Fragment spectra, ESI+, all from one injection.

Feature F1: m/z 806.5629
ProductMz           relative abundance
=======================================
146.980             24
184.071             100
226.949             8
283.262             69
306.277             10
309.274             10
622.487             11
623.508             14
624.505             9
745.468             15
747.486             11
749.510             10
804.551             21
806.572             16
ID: The ion is C46H81NO8P+. This scan alone may not settle the call. tR 13.2 min.

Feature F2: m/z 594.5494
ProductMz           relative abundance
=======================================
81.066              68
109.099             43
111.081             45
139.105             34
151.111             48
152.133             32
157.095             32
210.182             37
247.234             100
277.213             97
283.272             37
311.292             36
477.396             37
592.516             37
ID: Small ions: 151.111 C10H15O+, 111.081 C7H11O+. tR 13.1 min.

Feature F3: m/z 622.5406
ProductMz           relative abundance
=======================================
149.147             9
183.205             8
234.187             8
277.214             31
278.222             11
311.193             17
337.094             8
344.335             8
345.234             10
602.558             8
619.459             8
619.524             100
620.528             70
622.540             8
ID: No annotation. tR 13.0 min.

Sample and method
Species: Homo sapiens
Instrument: maXis
Study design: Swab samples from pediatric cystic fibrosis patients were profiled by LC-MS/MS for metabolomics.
Method: maXis LC-MS/MS
Clinical group: pediatric cystic fibrosis
Study: Pediatric CF samples
MassIVE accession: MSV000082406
